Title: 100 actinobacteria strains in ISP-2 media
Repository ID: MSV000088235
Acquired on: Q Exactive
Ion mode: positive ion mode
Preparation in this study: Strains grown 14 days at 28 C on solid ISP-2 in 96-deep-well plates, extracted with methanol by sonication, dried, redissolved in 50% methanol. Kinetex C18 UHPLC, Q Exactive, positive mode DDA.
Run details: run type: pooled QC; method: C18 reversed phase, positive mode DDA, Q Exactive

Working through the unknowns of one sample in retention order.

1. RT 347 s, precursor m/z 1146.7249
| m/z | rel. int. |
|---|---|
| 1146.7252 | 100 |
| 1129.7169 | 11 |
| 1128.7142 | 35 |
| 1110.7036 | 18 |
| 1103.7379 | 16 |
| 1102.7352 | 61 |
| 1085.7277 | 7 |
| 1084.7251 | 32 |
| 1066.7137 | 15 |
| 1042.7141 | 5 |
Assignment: Best ion formula, uncertain: C58H104N3O19+. Another ion of the same compound would help confirm this. Confidence 0.74.
Fragment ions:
- 1042.7141: C55H100N3O15+
- 1066.7137: C57H100N3O15+ loss of CH4O4
- 1084.7251: C57H102N3O16+ loss of CH2O3
- 1102.7352: C57H104N3O17+ loss of CO2
- 1110.7036: C58H100N3O17+ loss of 2 H2O
- 1128.7142: C58H102N3O18+ loss of H2O
- 1146.7252: C58H104N3O19+ precursor

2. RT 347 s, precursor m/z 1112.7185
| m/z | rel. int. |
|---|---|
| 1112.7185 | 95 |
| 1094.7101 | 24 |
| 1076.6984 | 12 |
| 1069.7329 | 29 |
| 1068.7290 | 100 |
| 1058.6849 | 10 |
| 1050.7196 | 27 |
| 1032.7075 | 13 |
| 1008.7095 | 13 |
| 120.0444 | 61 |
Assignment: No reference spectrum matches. No formula scored well. Precursor loses H2O to 1094.7101, 2 H2O to 1076.6984, CO2 to 1068.7290, 3 H2O to 1058.6849.

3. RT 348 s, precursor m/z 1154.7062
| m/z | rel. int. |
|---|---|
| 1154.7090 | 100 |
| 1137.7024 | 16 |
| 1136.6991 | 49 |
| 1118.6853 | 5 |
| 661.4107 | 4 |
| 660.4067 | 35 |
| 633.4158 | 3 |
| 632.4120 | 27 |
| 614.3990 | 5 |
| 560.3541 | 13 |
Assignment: Best ion formula, uncertain: C63H100N3O16+. Confidence 0.54.
Fragment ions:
- 660.4067: C32H58N3O11+
- 1118.6853: C63H96N3O14+ loss of 2 H2O
- 1136.6991: C63H98N3O15+ loss of H2O
- 1154.7090: C63H100N3O16+ precursor

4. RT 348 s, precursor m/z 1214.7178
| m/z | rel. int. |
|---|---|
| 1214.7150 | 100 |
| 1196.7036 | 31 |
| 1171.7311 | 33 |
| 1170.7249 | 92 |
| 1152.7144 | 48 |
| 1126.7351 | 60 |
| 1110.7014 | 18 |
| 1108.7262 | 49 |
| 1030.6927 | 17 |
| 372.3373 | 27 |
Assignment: [M+H]+ of C61H103N3O21; a weak lead is Malonylniphimycin, CNC(=N)NCCCC=CCCCC(C)CC(C)C1OC(=O)C(C)C(O)C=CC(C)C(O)CC(O)C(C)C(O)CCC(C)C(O)CC2(O)OC(CC(OC(=O)CC(=O)O)CC(O)CC(O)CC(O)C=CC=CC1C)CC(OC(=O)CC(=O)O)C2O or something close to it. Likely class: Carboxylic acids and derivatives. Confidence 0.52.
Fragment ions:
- 372.3373: C24H42N3+
- 1030.6927: C57H96N3O13+
- 1108.7262: C59H102N3O16+
- 1126.7351: C59H104N3O17+ loss of C2O4
- 1152.7144: C60H102N3O18+ loss of CH2O3
- 1170.7249: C60H104N3O19+ loss of CO2
- 1196.7036: C61H102N3O20+ loss of H2O
- 1214.7150: C61H104N3O21+ precursor
Chance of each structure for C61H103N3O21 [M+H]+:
- Malonylniphimycin, CNC(=N)NCCCC=CCCCC(C)CC(C)C1OC(=O)C(C)C(O)C=CC(C)C(O)CC(O)C(C)C(O)CCC(C)C(O)CC2(O)OC(CC(OC(=O)CC(=O)O)CC(O)CC(O)CC(O)C=CC=CC1C)CC(OC(=O)CC(=O)O)C2O: 0.18
- something else: 0.82

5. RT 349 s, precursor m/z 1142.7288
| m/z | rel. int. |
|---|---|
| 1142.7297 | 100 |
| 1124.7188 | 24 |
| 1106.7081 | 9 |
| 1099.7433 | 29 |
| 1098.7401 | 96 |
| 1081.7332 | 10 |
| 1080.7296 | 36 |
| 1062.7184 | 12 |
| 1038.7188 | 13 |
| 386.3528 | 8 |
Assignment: [M+H]+ of C59H103N3O18; a weak lead is Niphimycin, CNC(=N)NCCCC=CCCCC(C)CC(C)C1OC(=O)C(C)C(O)C=CC(C)C(O)CC(O)C(C)C(O)CCC(C)C(O)CC2(O)OC(CC(OC(=O)CC(=O)O)CC(O)CC(O)C(C)C(O)C=CC=CC1C)CC(O)C2O or something close to it. Likely class: Macrolides and analogues. Confidence 0.52.
Fragment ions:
- 386.3528: C25H44N3+
- 1038.7188: C56H100N3O14+
- 1062.7184: C58H100N3O14+ loss of CH4O4
- 1080.7296: C58H102N3O15+ loss of CH2O3
- 1098.7401: C58H104N3O16+ loss of CO2
- 1106.7081: C59H100N3O16+ loss of 2 H2O
- 1124.7188: C59H102N3O17+ loss of H2O
- 1142.7297: C59H104N3O18+ precursor
Chance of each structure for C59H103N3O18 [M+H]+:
- Niphimycin, CNC(=N)NCCCC=CCCCC(C)CC(C)C1OC(=O)C(C)C(O)C=CC(C)C(O)CC(O)C(C)C(O)CCC(C)C(O)CC2(O)OC(CC(OC(=O)CC(=O)O)CC(O)CC(O)C(C)C(O)C=CC=CC1C)CC(O)C2O: 0.25
- Scopafungin, CC(CCCC=CCCCN(C)C(=N)N)CC(C)C1OC(=O)C(C)C(O)C=CC(C)C(O)C(C)C(O)C(C)C(O)CCCC(O)CC2(O)OC(CC(OC(=O)CC(=O)O)CC(O)CC(O)C(C)C(O)C=CC=CC1C)CC(O)C2O: 0.21
- niphimycin C, CN=C(N)NCCCC=CCCCC(C)CC(C)C1OC(=O)C(C)C(O)C=CC(C)C(O)CC(O)C(C)C(O)CCC(C)C(O)CC2(O)OC(CC(O)CC(OC(=O)CC(=O)O)CC(O)C(C)C(O)C=CC=CC1C)CC(O)C2O: 0.11
- something else: 0.43

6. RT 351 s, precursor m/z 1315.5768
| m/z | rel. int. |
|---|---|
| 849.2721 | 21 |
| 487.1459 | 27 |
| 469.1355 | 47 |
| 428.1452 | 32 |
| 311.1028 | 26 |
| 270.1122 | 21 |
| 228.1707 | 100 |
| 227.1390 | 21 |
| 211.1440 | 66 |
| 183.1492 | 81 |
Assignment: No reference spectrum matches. No formula scored well.

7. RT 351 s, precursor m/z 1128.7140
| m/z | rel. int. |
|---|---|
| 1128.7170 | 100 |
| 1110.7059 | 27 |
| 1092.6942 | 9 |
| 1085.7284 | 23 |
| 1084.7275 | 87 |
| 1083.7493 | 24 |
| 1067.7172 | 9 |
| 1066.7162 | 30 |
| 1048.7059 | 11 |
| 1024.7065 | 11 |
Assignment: Likely formula C58H101N3O18 ([M+H]+, ion C58H102N3O18+). Confidence 0.85.
Fragment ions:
- 1024.7065: C55H98N3O14+
- 1048.7059: C57H98N3O14+ loss of CH4O4
- 1066.7162: C57H100N3O15+ loss of CH2O3
- 1084.7275: C57H102N3O16+ loss of CO2
- 1092.6942: C58H98N3O16+ loss of 2 H2O
- 1110.7059: C58H100N3O17+ loss of H2O
- 1128.7170: C58H102N3O18+ precursor

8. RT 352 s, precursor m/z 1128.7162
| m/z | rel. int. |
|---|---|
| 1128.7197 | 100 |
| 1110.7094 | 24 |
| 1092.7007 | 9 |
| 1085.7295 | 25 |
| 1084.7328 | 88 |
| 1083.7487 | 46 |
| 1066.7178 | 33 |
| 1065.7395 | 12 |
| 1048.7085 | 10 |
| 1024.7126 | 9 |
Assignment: Likely formula C58H101N3O18 ([M+H]+, ion C58H102N3O18+).

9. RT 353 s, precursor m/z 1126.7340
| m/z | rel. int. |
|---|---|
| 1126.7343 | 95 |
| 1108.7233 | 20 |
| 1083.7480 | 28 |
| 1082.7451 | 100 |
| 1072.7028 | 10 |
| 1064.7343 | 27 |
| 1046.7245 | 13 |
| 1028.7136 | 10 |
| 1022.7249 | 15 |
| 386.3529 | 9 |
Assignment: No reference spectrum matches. No formula scored well. Precursor loses H2O to 1108.7233, CO2 to 1082.7451.

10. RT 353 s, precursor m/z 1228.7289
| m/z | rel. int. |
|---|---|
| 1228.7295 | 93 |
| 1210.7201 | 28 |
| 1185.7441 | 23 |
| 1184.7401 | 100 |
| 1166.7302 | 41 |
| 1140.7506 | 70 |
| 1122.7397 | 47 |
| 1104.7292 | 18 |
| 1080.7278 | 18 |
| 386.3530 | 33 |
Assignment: [M+H]+ of C62H105N3O21; a weak lead is Niphimycin E, CNC(=N)NCCCC=CCCCC(C)CC(C)C1OC(=O)C(C)C(O)C=CC(C)C(O)CC(O)C(C)C(O)CCC(C)C(OC(=O)CC(=O)O)CC2(O)OC(CC(OC(=O)CC(=O)O)CC(O)CC(O)C(C)C(O)C=CC=CC1C)CC(O)C2O or something close to it. Likely class: Carboxylic acids and derivatives. Confidence 0.51.
Fragment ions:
- 386.3530: C25H44N3+
- 1104.7292: C60H102N3O15+
- 1122.7397: C60H104N3O16+
- 1140.7506: C60H106N3O17+ loss of C2O4
- 1166.7302: C61H104N3O18+ loss of CH2O3
- 1184.7401: C61H106N3O19+ loss of CO2
- 1210.7201: C62H104N3O20+ loss of H2O
- 1228.7295: C62H106N3O21+ precursor
Chance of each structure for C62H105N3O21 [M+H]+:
- 19-O-malonylniphimycin, CNC(=N)NCCCC=CCCCC(C)CC(C)C1OC(=O)C(C)C(O)C=CC(C)C(O)CC(O)C(C)C(O)CCC(C)C(O)CC2(O)OC(CC(OC(=O)CC(=O)O)CC(O)CC(O)C(C)C(O)C=CC=CC1C)CC(OC(=O)CC(=O)O)C2O: 0.16
- Niphimycin D, CN=C(N)NCCCC=CCCCC(C)CC(C)C1OC(=O)C(C)C(O)C=CC(C)C(O)CC(O)C(C)C(O)CCC(C)C(O)CC2(O)OC(CC(O)CC(OC(=O)CC(=O)O)CC(O)C(C)C(O)C=CC=CC1C)CC(OC(=O)CC(=O)O)C2O: 0.09
- Niphimycin E, CNC(=N)NCCCC=CCCCC(C)CC(C)C1OC(=O)C(C)C(O)C=CC(C)C(O)CC(O)C(C)C(O)CCC(C)C(OC(=O)CC(=O)O)CC2(O)OC(CC(OC(=O)CC(=O)O)CC(O)CC(O)C(C)C(O)C=CC=CC1C)CC(O)C2O: 0.04
- CNC(=N)NCCCC=CCCCC(C)CC(C)C1OC(=O)C(C)C(O)C=CC(C)C(O)CC(O)C(C)C(O)CCC(C)C(O)CC2(O)OC(CC(OC(=O)CC(=O)O)CC(O)CC(O)C(C)C(O)C=CC=CC1C)CC(O)C2OC(=O)CC(=O)O: 0.03
- something else: 0.68

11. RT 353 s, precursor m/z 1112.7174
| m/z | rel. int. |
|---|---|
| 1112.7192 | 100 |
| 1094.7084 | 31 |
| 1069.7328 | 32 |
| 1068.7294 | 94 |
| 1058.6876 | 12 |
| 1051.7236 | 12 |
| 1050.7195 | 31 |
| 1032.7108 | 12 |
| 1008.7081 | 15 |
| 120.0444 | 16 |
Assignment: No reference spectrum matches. No formula scored well. Precursor loses H2O to 1094.7084, CO2 to 1068.7294, 3 H2O to 1058.6876.

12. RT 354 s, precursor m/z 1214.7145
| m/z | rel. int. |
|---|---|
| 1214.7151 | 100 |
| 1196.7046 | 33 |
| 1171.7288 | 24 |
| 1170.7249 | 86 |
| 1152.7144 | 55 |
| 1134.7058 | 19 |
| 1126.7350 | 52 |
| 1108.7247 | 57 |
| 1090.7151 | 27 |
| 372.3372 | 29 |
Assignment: [M+H]+ of C61H103N3O21; a weak lead is Malonylniphimycin, CNC(=N)NCCCC=CCCCC(C)CC(C)C1OC(=O)C(C)C(O)C=CC(C)C(O)CC(O)C(C)C(O)CCC(C)C(O)CC2(O)OC(CC(OC(=O)CC(=O)O)CC(O)CC(O)CC(O)C=CC=CC1C)CC(OC(=O)CC(=O)O)C2O or something close to it. Likely class: Carboxylic acids and derivatives. Confidence 0.52.
Fragment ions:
- 372.3372: C24H42N3+
- 1090.7151: C59H100N3O15+
- 1108.7247: C59H102N3O16+
- 1126.7350: C59H104N3O17+ loss of C2O4
- 1134.7058: C60H100N3O17+ loss of CH4O4
- 1152.7144: C60H102N3O18+ loss of CH2O3
- 1170.7249: C60H104N3O19+ loss of CO2
- 1196.7046: C61H102N3O20+ loss of H2O
- 1214.7151: C61H104N3O21+ precursor
Chance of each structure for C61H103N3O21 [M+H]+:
- Malonylniphimycin, CNC(=N)NCCCC=CCCCC(C)CC(C)C1OC(=O)C(C)C(O)C=CC(C)C(O)CC(O)C(C)C(O)CCC(C)C(O)CC2(O)OC(CC(OC(=O)CC(=O)O)CC(O)CC(O)CC(O)C=CC=CC1C)CC(OC(=O)CC(=O)O)C2O: 0.18
- something else: 0.82

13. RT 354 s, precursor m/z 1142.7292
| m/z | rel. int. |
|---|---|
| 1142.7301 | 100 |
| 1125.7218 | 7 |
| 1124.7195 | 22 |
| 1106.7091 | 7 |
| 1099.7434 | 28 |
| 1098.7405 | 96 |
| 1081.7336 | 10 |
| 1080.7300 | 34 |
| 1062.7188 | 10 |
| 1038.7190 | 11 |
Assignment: [M+H]+ of C59H103N3O18; a weak lead is Niphimycin, CNC(=N)NCCCC=CCCCC(C)CC(C)C1OC(=O)C(C)C(O)C=CC(C)C(O)CC(O)C(C)C(O)CCC(C)C(O)CC2(O)OC(CC(OC(=O)CC(=O)O)CC(O)CC(O)C(C)C(O)C=CC=CC1C)CC(O)C2O or something close to it. Likely class: Macrolides and analogues. Confidence 0.52.
Fragment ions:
- 1038.7190: C56H100N3O14+
- 1062.7188: C58H100N3O14+ loss of CH4O4
- 1080.7300: C58H102N3O15+ loss of CH2O3
- 1098.7405: C58H104N3O16+ loss of CO2
- 1106.7091: C59H100N3O16+ loss of 2 H2O
- 1124.7195: C59H102N3O17+ loss of H2O
- 1142.7301: C59H104N3O18+ precursor
Chance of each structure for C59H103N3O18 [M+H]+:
- Niphimycin, CNC(=N)NCCCC=CCCCC(C)CC(C)C1OC(=O)C(C)C(O)C=CC(C)C(O)CC(O)C(C)C(O)CCC(C)C(O)CC2(O)OC(CC(OC(=O)CC(=O)O)CC(O)CC(O)C(C)C(O)C=CC=CC1C)CC(O)C2O: 0.25
- Scopafungin, CC(CCCC=CCCCN(C)C(=N)N)CC(C)C1OC(=O)C(C)C(O)C=CC(C)C(O)C(C)C(O)C(C)C(O)CCCC(O)CC2(O)OC(CC(OC(=O)CC(=O)O)CC(O)CC(O)C(C)C(O)C=CC=CC1C)CC(O)C2O: 0.21
- niphimycin C, CN=C(N)NCCCC=CCCCC(C)CC(C)C1OC(=O)C(C)C(O)C=CC(C)C(O)CC(O)C(C)C(O)CCC(C)C(O)CC2(O)OC(CC(O)CC(OC(=O)CC(=O)O)CC(O)C(C)C(O)C=CC=CC1C)CC(O)C2O: 0.11
- something else: 0.43

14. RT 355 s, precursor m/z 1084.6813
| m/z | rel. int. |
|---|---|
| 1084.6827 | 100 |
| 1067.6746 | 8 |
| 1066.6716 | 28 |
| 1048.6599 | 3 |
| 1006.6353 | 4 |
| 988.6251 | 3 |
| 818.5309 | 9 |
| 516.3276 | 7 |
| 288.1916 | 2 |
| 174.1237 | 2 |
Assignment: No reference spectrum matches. No formula scored well. Precursor loses H2O to 1066.6716, 2 H2O to 1048.6599, C6H6 to 1006.6353. Fragments with one fitting formula: 174.1237 C7H16N3O2+.

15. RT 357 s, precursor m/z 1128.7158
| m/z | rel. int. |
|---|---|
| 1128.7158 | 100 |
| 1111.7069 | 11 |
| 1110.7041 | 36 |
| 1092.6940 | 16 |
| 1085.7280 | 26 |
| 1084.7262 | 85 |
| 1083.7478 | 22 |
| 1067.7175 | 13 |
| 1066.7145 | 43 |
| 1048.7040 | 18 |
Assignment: Likely formula C58H101N3O18 ([M+H]+, ion C58H102N3O18+). Confidence 0.85.
Fragment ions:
- 1048.7040: C57H98N3O14+ loss of CH4O4
- 1066.7145: C57H100N3O15+ loss of CH2O3
- 1084.7262: C57H102N3O16+ loss of CO2
- 1092.6940: C58H98N3O16+ loss of 2 H2O
- 1110.7041: C58H100N3O17+ loss of H2O
- 1128.7158: C58H102N3O18+ precursor
